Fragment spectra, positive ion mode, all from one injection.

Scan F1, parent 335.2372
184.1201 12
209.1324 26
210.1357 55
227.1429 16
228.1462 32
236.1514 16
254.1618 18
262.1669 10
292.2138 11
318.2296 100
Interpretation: Ion formula C24H31O+; adduct and structure open. Possibly formed in the source. Some main peaks are unassigned, so the spectrum may be mixed. Retention 12.5 min.

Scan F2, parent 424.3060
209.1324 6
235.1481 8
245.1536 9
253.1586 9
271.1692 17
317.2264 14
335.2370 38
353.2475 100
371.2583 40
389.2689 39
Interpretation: [M+NH4]+ of C24H38O5; best candidate, uncertain: 7-Ketodeoxycholic acid, CC(CCC(=O)O)C1CCC2C3C(=O)CC4CC(O)CCC4(C)C3CC(O)C12C. Likely class: Steroids and steroid derivatives. Confidence 0.66. Retention 12.5 min.
Ranked candidates for C24H38O5 [M+NH4]+: 7-Ketodeoxycholic acid, CC(CCC(=O)O)C1CCC2C3C(=O)CC4CC(O)CCC4(C)C3CC(O)C12C: 0.66; none of these: 0.34
Peaks: 209.1324: C16H17+; 335.2370: C24H31O+; 353.2475: C24H33O2+; 371.2583: C24H35O3+; 389.2689: C24H37O4+

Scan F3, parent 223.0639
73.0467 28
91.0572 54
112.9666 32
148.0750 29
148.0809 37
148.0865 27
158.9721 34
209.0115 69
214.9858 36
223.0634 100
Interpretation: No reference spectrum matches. Formula: undetermined. Retention 12.7 min.

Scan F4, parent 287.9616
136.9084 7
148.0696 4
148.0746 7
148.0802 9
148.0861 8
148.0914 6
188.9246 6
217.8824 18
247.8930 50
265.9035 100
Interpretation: Reads as inorganic or metal-containing ion. Confidence 0.80. Retention 12.8 min.

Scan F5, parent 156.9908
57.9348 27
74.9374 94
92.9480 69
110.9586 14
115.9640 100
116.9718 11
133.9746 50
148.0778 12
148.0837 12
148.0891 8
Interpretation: Reads as inorganic or metal-containing ion. Confidence 0.80. Retention 12.8 min.

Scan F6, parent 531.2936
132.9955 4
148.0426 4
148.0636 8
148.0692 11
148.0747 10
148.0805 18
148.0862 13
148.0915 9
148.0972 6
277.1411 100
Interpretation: Tentative composition C28H44NaO8+. Confidence 0.61. Retention 12.9 min.
Peaks: 277.1411: C14H22NaO4+

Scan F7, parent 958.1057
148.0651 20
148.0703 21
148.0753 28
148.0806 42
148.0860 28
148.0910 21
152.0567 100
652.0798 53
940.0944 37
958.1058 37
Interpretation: C28H35N9O23P3+; most likely C28H35N9O23P3 as [M]+. No structure assigned. Confidence 0.72. Retention 13.0 min.
Peaks: 152.0567: C5H6N5O+; 940.0944: C28H33N9O22P3+; 958.1058: C28H35N9O23P3+ (precursor)

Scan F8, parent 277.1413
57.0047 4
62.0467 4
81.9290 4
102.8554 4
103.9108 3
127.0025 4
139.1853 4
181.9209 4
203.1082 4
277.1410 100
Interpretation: Ion formula C14H22NaO4+; adduct and structure open. Another ion of the same compound would help confirm this. Retention 13.0 min.

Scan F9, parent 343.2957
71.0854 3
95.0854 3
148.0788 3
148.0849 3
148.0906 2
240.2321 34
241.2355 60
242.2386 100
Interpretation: Ion formula C19H39N2O3+; adduct and structure open. Some main peaks are unassigned, so the spectrum may be mixed. Retention 13.1 min.

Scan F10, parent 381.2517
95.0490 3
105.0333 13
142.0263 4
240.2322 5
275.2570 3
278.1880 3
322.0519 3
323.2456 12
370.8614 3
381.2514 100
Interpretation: Tentative composition C22H34N2NaO2+. This scan alone may not settle the call. Confidence 0.73. Retention 13.1 min.
Ranked candidates for C22H34N2O2 [M+Na]+: Ipenoxazone, CC(C)CC1C(c2ccccc2)OC(=O)N1CCCN1CCCCCC1: 0.22; none of these: 0.78
Peaks: 95.0490: C6H7O+; 105.0333: C7H5O+; 142.0263: C7H5NNaO+; 240.2322: C15H30NO+; 278.1880: C18H25NNa+; 323.2456: C20H32N2Na+; 381.2514: C22H34N2NaO2+ (precursor)

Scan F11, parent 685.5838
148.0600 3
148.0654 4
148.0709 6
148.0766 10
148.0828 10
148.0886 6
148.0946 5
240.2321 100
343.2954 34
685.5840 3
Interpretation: [2M+H]+ of C19H38N2O3; a weak lead is Lauramidopropyl betaine, CCCCCCCCCCCC(=O)NCCC[N+](C)(C)CC(=O)[O-] or something close to it. Another ion of the same compound would help confirm this. Confidence 0.61. Retention 13.1 min.
Peaks: 240.2321: C15H30NO+; 343.2954: C19H39N2O3+; 685.5840: C38H77N4O6+ (precursor)

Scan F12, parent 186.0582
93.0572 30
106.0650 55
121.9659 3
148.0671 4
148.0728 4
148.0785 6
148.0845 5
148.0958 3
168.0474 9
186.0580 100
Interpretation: C8H12NO2S+; most likely C8H11NO2S as [M+H]+. No structure assigned. Confidence 0.78. Retention 13.1 min.
Peaks: 93.0572: C6H7N+•; 106.0650: C7H8N+; 168.0474: C8H10NOS+; 186.0580: C8H12NO2S+ (precursor)

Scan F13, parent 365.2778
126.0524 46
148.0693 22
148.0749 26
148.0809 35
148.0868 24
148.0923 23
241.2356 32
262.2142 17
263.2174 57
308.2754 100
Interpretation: Ion formula C19H38N2NaO3+; adduct and structure open. This scan alone may not settle the call. Retention 13.1 min.

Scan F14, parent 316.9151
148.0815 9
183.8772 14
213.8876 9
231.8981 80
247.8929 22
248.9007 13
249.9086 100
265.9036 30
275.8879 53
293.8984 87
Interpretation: Reads as inorganic or metal-containing ion. Confidence 0.80. Retention 13.1 min.

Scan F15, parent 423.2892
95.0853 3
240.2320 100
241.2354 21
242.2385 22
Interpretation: Likely CCCCCCCCCCCC(=O)NCCC[N+](C)(C)CC(O)CS(=O)(=O)[O-] or a close isomer (C20H42N2O5S, [M+H]+). Likely class: Fatty Acyls. Confidence 0.76. Retention 13.2 min.
Ranked candidates for C20H42N2O5S [M+H]+: CCCCCCCCCCCC(=O)NCCC[N+](C)(C)CC(O)CS(=O)(=O)[O-]: 0.76; none of these: 0.24
Peaks: 240.2320: C15H30NO+

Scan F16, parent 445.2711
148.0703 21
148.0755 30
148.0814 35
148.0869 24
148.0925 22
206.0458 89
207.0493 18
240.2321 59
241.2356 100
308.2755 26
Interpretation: Ion formula C20H42N2NaO5S+; adduct and structure open. This scan alone may not settle the call. Retention 13.2 min.

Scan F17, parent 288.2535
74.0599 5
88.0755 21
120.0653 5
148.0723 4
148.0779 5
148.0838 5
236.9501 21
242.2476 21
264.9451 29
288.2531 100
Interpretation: Ion formula C16H34NO3+; adduct and structure open. Retention 13.2 min.

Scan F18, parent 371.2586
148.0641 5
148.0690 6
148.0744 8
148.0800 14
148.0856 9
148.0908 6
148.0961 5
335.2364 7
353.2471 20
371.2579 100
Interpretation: Ion formula C24H35O3+; adduct and structure open. This scan alone may not settle the call. Retention 13.3 min.

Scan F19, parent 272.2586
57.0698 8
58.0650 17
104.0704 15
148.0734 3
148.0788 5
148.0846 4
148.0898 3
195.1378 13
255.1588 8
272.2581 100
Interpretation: Ion formula C16H34NO2+; adduct and structure open. Retention 13.3 min.

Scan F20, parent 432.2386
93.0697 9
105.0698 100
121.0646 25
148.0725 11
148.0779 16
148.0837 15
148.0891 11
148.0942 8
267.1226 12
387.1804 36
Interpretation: Tentative composition C24H34NO6+. This scan alone may not settle the call. Confidence 0.83. Retention 13.4 min.
Peaks: 93.0697: C7H9+; 105.0698: C8H9+; 121.0646: C8H9O+; 267.1226: C14H19O5+; 387.1804: C22H27O6+

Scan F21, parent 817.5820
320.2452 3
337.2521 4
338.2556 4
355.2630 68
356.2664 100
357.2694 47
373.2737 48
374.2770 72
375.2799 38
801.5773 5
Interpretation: Ion formula C48H81O10+; adduct and structure open. Some main peaks are unassigned, so the spectrum may be mixed. Retention 13.5 min.

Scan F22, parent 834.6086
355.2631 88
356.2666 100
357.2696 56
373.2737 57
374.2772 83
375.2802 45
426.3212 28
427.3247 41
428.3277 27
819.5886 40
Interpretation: Tentative composition C48H84NO10+. Retention 13.5 min.

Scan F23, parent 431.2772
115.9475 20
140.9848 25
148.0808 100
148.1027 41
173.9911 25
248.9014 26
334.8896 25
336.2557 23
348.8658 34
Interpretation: Ion formula C24H40NaO5+; adduct and structure open. Another ion of the same compound would help confirm this. Some main peaks are unassigned, so the spectrum may be mixed. Retention 13.5 min.

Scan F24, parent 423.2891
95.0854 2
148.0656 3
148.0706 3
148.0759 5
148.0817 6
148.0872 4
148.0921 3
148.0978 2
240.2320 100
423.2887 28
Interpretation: Likely CCCCCCCCCCCC(=O)NCCC[N+](C)(C)CC(O)CS(=O)(=O)[O-] or a close isomer (C20H42N2O5S, [M+H]+). Likely class: Fatty Acyls. Confidence 0.77. Retention 13.6 min.
Ranked candidates for C20H42N2O5S [M+H]+: CCCCCCCCCCCC(=O)NCCC[N+](C)(C)CC(O)CS(=O)(=O)[O-]: 0.77; none of these: 0.23
Peaks: 240.2320: C15H30NO+; 423.2887: C20H43N2O5S+ (precursor)

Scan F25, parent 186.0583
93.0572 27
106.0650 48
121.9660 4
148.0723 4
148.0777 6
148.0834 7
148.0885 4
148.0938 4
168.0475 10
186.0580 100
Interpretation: Tentative composition C8H12NO2S+. The call may need more than this one scan. Confidence 0.51. Retention 13.6 min.
Peaks: 93.0572: C6H7N+•; 106.0650: C7H8N+; 168.0475: C8H10NOS+; 186.0580: C8H12NO2S+ (precursor)

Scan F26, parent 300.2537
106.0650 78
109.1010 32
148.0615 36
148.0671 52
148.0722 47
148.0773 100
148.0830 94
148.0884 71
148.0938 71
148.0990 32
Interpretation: Tentative composition C17H34NO3+. This scan alone may not settle the call. Retention 13.6 min.

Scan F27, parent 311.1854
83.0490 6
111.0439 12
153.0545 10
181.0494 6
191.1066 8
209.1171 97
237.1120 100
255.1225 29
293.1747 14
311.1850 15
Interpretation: C17H27O5+; most likely C17H26O5 as [M+H]+. No structure assigned. Confidence 0.82. Retention 13.6 min.
Peaks: 83.0490: C5H7O+; 111.0439: C6H7O2+; 153.0545: C8H9O3+; 181.0494: C9H9O4+; 191.1066: C12H15O2+; 209.1171: C12H17O3+; 237.1120: C13H17O4+; 255.1225: C13H19O5+; 293.1747: C17H25O4+; 311.1850: C17H27O5+ (precursor)

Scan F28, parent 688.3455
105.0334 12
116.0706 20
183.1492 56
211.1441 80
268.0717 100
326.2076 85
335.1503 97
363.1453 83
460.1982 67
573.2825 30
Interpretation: Tentative composition C36H46N7O7+. Confidence 0.69. Retention 13.7 min.
Peaks: 105.0334: C7H5O+; 116.0706: C5H10NO2+; 183.1492: C10H19N2O+; 211.1441: C11H19N2O2+; 268.0717: C14H10N3O3+; 335.1503: C19H19N4O2+; 363.1453: C20H19N4O3+; 460.1982: C25H26N5O4+

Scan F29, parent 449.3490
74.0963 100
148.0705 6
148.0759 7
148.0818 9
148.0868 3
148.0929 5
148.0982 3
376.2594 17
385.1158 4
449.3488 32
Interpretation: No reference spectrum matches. Formula candidates: C25H45N4O3+ (score 0.16, explains 41%). Fragments with one fitting formula: 74.0963 C4H12N+. Retention 13.7 min.

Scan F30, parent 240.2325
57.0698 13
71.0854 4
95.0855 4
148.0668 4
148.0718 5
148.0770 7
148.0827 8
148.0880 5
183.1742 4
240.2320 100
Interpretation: Tentative composition C15H30NO+. Possibly formed in the source. Retention 13.8 min.

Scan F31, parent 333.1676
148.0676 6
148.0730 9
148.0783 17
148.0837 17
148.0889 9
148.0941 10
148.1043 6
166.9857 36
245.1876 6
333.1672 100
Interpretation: Tentative composition C17H26NaO5+. Another ion of the same compound would help confirm this. Retention 13.9 min.

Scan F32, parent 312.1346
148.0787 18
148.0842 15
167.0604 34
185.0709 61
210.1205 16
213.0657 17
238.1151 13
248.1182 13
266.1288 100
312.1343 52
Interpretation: [M+H]+ of C17H17N3O3; a weak lead is CC(C)C(NC(=O)c1cc2c(cn1)[nH]c1ccccc12)C(=O)O or something close to it. Confidence 0.50. Retention 13.9 min.
Ranked candidates for C17H17N3O3 [M+H]+: CC(C)C(NC(=O)c1cc2c(cn1)[nH]c1ccccc12)C(=O)O: 0.39; CC(C)C(NC(=O)c1nccc2c1[nH]c1ccccc12)C(=O)O (in silico): 0.03; none of these: 0.58
Peaks: 167.0604: C11H7N2+; 185.0709: C11H9N2O+; 213.0657: C12H9N2O2+; 248.1182: C16H14N3+; 266.1288: C16H16N3O+; 312.1343: C17H18N3O3+ (precursor)

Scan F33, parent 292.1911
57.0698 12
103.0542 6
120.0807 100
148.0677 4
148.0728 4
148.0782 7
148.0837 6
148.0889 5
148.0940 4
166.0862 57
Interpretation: [M+H]+ of C17H25NO3; best candidate, uncertain: Phe-C8:0, CCCCCCCC(=O)NC(Cc1ccccc1)C(=O)O. Likely class: Carboxylic acids and derivatives. Confidence 0.70. Retention 14.0 min.
Ranked candidates for C17H25NO3 [M+H]+: Phe-C8:0, CCCCCCCC(=O)NC(Cc1ccccc1)C(=O)O: 0.70; none of these: 0.30
Peaks: 57.0698: C4H9+; 103.0542: C8H7+; 120.0807: C8H10N+; 166.0862: C9H12NO2+

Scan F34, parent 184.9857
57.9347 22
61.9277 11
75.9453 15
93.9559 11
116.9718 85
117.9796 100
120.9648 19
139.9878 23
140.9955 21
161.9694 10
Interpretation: Reads as inorganic or metal-containing ion. Confidence 0.80. Retention 14.0 min.

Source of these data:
Organism: Escherichia coli
Acquired on: Orbitrap Fusion Lumos
Study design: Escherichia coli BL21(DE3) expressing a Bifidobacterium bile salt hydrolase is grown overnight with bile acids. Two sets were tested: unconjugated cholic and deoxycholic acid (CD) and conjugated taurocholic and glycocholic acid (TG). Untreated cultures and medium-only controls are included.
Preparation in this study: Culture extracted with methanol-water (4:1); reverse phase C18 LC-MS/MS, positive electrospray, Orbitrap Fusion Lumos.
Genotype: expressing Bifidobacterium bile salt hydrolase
Extract: methanol-water (4:1)
Method: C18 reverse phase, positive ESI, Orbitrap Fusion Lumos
Material: bacterial culture
Treatment: untreated
Strain: BL21(DE3)
Bile acid set: unconjugated (CD)
Title: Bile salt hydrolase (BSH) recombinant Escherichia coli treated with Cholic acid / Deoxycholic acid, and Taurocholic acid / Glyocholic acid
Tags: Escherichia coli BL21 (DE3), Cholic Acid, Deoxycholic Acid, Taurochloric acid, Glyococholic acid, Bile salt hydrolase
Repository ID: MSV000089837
